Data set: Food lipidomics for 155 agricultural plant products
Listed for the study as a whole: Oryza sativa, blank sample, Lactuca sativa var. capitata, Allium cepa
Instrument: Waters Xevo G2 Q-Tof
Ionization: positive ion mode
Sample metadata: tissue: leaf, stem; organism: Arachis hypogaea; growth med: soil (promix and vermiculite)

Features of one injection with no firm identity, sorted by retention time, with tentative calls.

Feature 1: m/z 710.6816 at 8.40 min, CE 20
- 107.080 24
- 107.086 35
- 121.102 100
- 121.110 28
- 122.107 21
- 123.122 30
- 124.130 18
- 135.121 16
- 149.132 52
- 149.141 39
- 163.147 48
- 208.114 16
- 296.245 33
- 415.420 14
Best ion formula, uncertain: C48H88NO2+. Much of the strong signal is not assigned to this ion.

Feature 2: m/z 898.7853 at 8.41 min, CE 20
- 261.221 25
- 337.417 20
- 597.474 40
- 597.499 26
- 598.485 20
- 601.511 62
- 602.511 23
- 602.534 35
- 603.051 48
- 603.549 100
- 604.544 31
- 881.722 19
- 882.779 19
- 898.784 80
Best ion formula, uncertain: C57H104NO6+. Likely class: Glycerolipids. Confidence 0.83.
Assigned peaks: 898.784 = C57H104NO6+ (precursor); 603.549 = C36H75O6+; 602.534 = C35H72NO6+; 602.511 = C38H68NO4+; 598.485 = C38H64NO4+; 261.221 = C18H29O+

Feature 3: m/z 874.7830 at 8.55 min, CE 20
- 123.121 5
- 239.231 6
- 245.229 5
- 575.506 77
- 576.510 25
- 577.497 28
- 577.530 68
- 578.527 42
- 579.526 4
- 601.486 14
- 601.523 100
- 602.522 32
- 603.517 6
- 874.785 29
Ion C55H104NO6+, likely [M+NH4]+ of C55H100O6; structure open. Confidence 0.96.
Assigned peaks: 874.785 = C55H104NO6+ (precursor); 601.523 = C39H69O4+; 575.506 = C37H67O4+; 245.229 = C18H29+

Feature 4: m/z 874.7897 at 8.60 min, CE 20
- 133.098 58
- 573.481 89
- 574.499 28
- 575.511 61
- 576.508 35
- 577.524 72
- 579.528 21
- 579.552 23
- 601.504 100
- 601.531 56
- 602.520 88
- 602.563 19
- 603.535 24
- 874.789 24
Best ion formula, uncertain: C55H104NO6+. Confidence 0.84.
Assigned peaks: 874.789 = C55H104NO6+ (precursor); 603.535 = C39H71O4+; 602.520 = C38H68NO4+; 577.524 = C37H69O4+; 574.499 = C33H68NO6+; 573.481 = C37H65O4+

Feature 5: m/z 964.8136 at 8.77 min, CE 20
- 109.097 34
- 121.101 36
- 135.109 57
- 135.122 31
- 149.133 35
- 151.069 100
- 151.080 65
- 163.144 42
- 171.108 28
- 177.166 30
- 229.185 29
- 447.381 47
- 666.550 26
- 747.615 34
No confident match or formula.

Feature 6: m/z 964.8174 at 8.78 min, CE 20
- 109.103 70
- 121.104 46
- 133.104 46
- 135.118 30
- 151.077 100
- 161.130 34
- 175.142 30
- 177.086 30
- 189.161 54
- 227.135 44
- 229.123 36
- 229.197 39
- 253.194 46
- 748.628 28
Small ions: 135.118 C10H15+, 109.103 C8H13+.

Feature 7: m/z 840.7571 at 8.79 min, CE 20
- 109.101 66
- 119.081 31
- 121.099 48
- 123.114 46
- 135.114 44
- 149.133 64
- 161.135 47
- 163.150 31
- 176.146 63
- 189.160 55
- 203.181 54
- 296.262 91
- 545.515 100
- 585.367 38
Small ions: 149.133 C11H17+.

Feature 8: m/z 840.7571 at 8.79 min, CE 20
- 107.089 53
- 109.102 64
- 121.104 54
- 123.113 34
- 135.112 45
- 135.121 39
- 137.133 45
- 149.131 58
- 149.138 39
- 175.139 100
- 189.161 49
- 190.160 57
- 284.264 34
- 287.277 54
Small ions: 149.138 C5H17N4O+, 137.133 C10H17+, 109.102 C8H13+.

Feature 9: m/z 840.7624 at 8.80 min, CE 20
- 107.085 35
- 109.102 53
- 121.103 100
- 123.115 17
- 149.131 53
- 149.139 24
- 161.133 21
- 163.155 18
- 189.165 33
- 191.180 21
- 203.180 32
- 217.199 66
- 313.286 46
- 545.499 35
Small ions: 163.155 C6H19N4O+, 149.139 C5H17N4O+, 109.102 C8H13+.

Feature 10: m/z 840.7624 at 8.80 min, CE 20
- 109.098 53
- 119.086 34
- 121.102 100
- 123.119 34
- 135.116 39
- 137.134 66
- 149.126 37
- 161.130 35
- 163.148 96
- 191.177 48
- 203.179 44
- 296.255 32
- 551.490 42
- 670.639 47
Small ions: 137.134 C10H17+.

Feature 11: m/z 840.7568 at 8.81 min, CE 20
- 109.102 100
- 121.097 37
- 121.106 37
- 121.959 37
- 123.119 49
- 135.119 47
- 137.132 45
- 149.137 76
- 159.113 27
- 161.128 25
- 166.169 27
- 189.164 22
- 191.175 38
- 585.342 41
Small ions: 109.102 C8H13+.

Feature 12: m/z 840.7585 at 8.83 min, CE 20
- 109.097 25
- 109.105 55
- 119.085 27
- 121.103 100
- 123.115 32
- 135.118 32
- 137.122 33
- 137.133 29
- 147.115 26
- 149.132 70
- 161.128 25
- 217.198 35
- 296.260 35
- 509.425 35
Small ions: 137.133 C10H17+, 135.118 C10H15+.

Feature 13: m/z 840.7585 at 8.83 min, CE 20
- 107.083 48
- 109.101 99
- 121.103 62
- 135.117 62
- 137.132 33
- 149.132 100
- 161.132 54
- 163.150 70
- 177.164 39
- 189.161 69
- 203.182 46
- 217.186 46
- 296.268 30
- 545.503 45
Not annotated.

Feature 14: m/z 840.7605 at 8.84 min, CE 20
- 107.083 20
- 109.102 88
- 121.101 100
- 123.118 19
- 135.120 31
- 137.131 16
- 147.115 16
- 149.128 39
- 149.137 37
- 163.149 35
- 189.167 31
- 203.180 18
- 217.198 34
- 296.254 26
Small ions: 163.149 C12H19+, 123.118 C9H15+, 109.102 C8H13+.

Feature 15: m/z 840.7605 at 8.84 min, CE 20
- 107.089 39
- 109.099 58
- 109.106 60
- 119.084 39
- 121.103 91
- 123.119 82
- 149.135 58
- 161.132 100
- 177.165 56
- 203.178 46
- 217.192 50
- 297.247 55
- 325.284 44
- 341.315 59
Unknown.

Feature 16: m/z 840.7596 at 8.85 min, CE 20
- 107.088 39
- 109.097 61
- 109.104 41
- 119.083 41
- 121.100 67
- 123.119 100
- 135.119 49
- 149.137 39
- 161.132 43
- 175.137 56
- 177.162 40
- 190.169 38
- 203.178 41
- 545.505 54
Small ions: 135.119 C10H15+.

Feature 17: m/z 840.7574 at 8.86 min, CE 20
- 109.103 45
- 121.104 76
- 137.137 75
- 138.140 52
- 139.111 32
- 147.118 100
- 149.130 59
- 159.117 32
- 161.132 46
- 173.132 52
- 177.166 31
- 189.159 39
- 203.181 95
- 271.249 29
Small ions: 109.103 C8H13+.

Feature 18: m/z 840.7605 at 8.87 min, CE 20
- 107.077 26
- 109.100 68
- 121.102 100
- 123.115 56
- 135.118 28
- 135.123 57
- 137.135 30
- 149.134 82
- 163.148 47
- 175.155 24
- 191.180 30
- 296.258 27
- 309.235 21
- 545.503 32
Small ions: 149.134 C11H17+, 135.118 C10H15+.

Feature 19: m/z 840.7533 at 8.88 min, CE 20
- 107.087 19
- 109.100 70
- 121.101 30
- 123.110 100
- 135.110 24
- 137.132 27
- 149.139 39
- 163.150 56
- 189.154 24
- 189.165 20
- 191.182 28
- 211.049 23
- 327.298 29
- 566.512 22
Small ions: 163.150 C12H19+, 149.139 C5H17N4O+, 107.087 C8H11+.

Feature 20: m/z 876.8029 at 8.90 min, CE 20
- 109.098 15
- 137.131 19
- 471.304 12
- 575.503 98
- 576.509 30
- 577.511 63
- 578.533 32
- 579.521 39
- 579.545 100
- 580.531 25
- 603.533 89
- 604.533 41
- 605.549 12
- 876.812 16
Ion formula C55H106NO6+; adduct and structure open. Likely class: Glycerolipids. Confidence 0.99.
Assigned peaks: 605.549 = C39H73O4+; 604.533 = C38H70NO4+; 603.533 = C39H71O4+; 580.531 = C36H70NO4+; 575.503 = C37H67O4+

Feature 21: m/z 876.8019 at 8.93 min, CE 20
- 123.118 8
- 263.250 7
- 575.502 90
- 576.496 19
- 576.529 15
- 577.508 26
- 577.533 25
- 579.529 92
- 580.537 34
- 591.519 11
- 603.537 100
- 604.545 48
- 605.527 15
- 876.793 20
Ion formula C55H106NO6+; adduct and structure open. A better scan would help confirm this. Confidence 0.97.
Assigned peaks: 876.793 = C55H106NO6+ (precursor); 604.545 = C35H74NO6+; 603.537 = C39H71O4+; 579.529 = C37H71O4+; 576.529 = C37H70NO3+; 576.496 = C36H66NO4+; 575.502 = C37H67O4+; 123.118 = C9H15+

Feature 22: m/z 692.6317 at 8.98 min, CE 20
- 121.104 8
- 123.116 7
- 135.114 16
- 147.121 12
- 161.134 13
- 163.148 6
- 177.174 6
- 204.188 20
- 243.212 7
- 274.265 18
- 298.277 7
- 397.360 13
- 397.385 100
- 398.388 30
Ion C47H82NO2+, likely [M+NH4]+ of C47H78O2; structure open. Confidence 0.94.
Assigned peaks: 397.385 = C29H49+; 298.277 = C18H36NO2+; 243.212 = C18H27+; 163.148 = C12H19+; 161.134 = C12H17+; 123.116 = C9H15+
Ranked candidates for C47H78O2 [M+NH4]+: 0.30 SE 29:1/18:3, CCC=CCC=CCC=CCCCCCCCC(=O)OC1CCC2(C)C(=CCC3C2CCC2(C)C(C(C)CCC(CC)C(C)C)CCC32)C1; 0.13 CCCCCC=CCC=CCC=CCCCCC(=O)OC1CCC2(C)C(=CCC3C2CCC2(C)C(C(C)CCC(CC)C(C)C)CCC32)C1; 0.06 CCC=CCC=CCC=CCCCCCCCCC(=O)OC1CCC2(C)C(=CCC3C2CCC2(C)C(C(C)CCC(C)C(C)C)CCC32)C1; 0.51 not listed

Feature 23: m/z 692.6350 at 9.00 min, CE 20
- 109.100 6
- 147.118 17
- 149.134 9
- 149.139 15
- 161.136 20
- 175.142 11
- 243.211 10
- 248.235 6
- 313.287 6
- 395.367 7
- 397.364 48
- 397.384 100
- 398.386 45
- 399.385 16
Ion formula C47H82NO2+; adduct and structure open. A better scan would help confirm this. Much of the strong signal is not assigned to this ion.

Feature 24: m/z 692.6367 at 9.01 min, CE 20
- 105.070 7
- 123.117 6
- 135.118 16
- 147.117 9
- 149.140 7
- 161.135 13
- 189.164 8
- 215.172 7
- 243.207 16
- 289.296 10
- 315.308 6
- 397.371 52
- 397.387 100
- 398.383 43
Best ion formula, uncertain: C47H82NO2+. Confidence 0.85.
Assigned peaks: 397.387 = C29H49+; 315.308 = C23H39+; 189.164 = C14H21+; 147.117 = C11H15+; 135.118 = C10H15+; 123.117 = C9H15+; 105.070 = C8H9+

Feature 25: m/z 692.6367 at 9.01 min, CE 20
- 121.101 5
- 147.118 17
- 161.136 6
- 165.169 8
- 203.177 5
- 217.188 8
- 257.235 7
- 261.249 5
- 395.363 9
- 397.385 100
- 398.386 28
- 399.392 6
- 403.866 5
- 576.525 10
Ion C47H82NO2+, likely [M+NH4]+ of C47H78O2; structure open. Confidence 0.92.
Assigned peaks: 397.385 = C29H49+; 395.363 = C29H47+; 147.118 = C11H15+
Ranked candidates for C47H78O2 [M+NH4]+: 0.28 CCCCCC=CCC=CCC=CCCCCC(=O)OC1CCC2(C)C(=CCC3C2CCC2(C)C(C(C)CCC(CC)C(C)C)CCC32)C1; 0.72 not listed

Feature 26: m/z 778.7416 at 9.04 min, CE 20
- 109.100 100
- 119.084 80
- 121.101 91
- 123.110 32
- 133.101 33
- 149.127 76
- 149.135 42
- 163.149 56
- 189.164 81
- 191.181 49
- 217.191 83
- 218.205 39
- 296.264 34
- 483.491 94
Best ion formula, uncertain: C53H96NO2+. A better scan would help confirm this. Confidence 0.73.
Assigned peaks: 483.491 = C35H63+; 191.181 = C14H23+; 189.164 = C14H21+; 163.149 = C12H19+; 133.101 = C10H13+; 119.084 = C9H11+; 109.100 = C8H13+

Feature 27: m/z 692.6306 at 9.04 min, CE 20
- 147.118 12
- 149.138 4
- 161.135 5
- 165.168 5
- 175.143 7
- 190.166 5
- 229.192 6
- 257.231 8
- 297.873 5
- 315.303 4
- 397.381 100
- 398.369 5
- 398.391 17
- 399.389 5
[M+NH4]+ of C47H78O2; probably SE 29:1/18:3, CCC=CCC=CCC=CCCCCCCCC(=O)OC1CCC2(C)C(=CCC3C2CCC2(C)C(C(C)CCC(CC)C(C)C)CCC32)C1 or a near isomer. Likely class: Steroids and steroid derivatives. Confidence 0.75.
Assigned peaks: 397.381 = C29H49+; 315.303 = C23H39+; 147.118 = C11H15+
Ranked candidates for C47H78O2 [M+NH4]+: 0.35 SE 29:1/18:3, CCC=CCC=CCC=CCCCCCCCC(=O)OC1CCC2(C)C(=CCC3C2CCC2(C)C(C(C)CCC(CC)C(C)C)CCC32)C1; 0.11 CCCCCC=CCC=CCC=CCCCCC(=O)OC1CCC2(C)C(=CCC3C2CCC2(C)C(C(C)CCC(CC)C(C)C)CCC32)C1; 0.08 CCC=CCC=CCC=CCCCCCCCCC(=O)OC1CCC2(C)C(=CCC3C2CCC2(C)C(C(C)CCC(C)C(C)C)CCC32)C1; 0.46 not listed

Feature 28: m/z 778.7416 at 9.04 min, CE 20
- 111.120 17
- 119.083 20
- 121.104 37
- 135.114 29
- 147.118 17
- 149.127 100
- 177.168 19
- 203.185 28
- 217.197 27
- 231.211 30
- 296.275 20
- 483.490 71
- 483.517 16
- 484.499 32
Best ion formula, uncertain: C53H96NO2+. A better scan would help confirm this. Much of the strong signal is not assigned to this ion.

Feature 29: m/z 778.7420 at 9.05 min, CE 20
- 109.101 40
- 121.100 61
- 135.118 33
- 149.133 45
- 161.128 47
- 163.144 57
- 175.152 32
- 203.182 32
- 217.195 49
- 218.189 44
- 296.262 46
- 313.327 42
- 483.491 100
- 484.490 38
Best ion formula, uncertain: C53H96NO2+. A better scan would help confirm this. Confidence 0.73.
Assigned peaks: 484.490 = C34H62N+; 483.491 = C35H63+; 296.262 = C18H34NO2+; 218.189 = C15H24N+; 217.195 = C16H25+; 149.133 = C11H17+; 135.118 = C10H15+; 109.101 = C8H13+
